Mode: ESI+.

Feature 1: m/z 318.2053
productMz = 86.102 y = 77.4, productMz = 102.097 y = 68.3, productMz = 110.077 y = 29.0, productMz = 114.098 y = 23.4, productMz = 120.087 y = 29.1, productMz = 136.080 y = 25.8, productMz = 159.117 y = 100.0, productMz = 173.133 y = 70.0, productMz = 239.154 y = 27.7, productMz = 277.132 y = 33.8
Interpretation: Best ion formula, uncertain: C14H28N3O5+. Some main peaks are unassigned, so the spectrum may be mixed. It comes off at 3.0 min.

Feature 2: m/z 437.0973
productMz = 162.059 y = 35.5, productMz = 163.063 y = 4.7, productMz = 190.054 y = 4.9, productMz = 208.065 y = 6.0, productMz = 230.046 y = 100.0 ann = C12H8NO4+, productMz = 231.050 y = 13.1, productMz = 246.011 y = 3.1, productMz = 264.021 y = 8.6, productMz = 282.032 y = 17.3, productMz = 411.078 y = 2.8
Interpretation: Best ion formula, uncertain: C20H18N2NaO8+. (p = 0.87). It comes off at 2.8 min.

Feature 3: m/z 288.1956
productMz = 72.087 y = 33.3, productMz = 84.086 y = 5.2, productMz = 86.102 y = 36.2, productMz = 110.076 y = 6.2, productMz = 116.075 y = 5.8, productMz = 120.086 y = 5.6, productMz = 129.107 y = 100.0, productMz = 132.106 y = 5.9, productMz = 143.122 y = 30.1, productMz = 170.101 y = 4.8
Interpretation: Ion C13H26N3O4+, likely [M+H]+ of C13H25N3O4; structure open. Some main peaks are unassigned, so the spectrum may be mixed. It comes off at 3.0 min.

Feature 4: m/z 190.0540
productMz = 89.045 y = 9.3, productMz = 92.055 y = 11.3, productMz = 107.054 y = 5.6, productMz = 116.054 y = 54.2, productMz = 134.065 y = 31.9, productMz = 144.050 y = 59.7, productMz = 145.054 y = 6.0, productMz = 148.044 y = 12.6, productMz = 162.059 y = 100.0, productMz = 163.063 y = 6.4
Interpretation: Likely metal adduct ion. (p = 0.68). It comes off at 2.8 min.

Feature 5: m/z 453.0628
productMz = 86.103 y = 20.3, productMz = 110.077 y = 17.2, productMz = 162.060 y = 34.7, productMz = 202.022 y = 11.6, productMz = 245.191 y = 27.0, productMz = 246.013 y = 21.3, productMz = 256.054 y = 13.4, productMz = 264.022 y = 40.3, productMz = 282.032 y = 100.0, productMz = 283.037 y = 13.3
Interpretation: Formula candidates: C18H17N2O10S+ 0.23. It comes off at 2.8 min.

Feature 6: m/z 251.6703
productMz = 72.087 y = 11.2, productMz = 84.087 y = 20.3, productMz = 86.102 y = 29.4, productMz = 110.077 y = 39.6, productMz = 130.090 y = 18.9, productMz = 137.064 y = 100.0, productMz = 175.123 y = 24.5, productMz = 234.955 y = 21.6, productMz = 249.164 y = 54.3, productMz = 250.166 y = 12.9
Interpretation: Not annotated. It comes off at 2.9 min.

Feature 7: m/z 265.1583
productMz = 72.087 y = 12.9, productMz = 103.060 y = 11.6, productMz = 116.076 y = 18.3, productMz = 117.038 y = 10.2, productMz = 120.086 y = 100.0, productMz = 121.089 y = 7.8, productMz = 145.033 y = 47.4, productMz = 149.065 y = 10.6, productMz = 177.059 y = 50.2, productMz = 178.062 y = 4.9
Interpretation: Ion C14H21N2O3+, likely [M+H]+ of C14H20N2O3; structure open. Some main peaks are unassigned, so the spectrum may be mixed. It comes off at 2.9 min.

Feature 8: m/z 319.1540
productMz = 151.127 y = 16.2, productMz = 173.132 y = 10.0, productMz = 231.080 y = 25.2, productMz = 259.122 y = 31.1 ann = C13H15N4O2+ (CH4N2O lost), productMz = 277.133 y = 100.0 ann = C13H17N4O3+ (CH2N2 lost), productMz = 278.135 y = 11.6, productMz = 278.227 y = 12.6, productMz = 284.118 y = 16.5 ann = C14H14N5O2+ (H2O + NH3 lost), productMz = 302.128 y = 31.6 ann = C14H16N5O3+ (NH3 lost), productMz = 319.152 y = 11.2 ann = C14H19N6O3+ (precursor)
Interpretation: Best ion formula, uncertain: C14H19N6O3+. A better scan would help confirm this. (p = 0.72). It comes off at 2.9 min.

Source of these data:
Species: Mus musculus
Mass spectrometer: impact
Study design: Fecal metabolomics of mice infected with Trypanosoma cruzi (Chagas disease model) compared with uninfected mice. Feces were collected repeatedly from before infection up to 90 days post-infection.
Material: feces
Health: healthy
Latitude and longitude as deposited: 32.84 N, 117.26 W
Extract: 50% methanol
Method: LC-MS C18 positive ESI, maXis Impact
Time: day 28 post-infection
Infection phase: post
Treatment: uninfected control
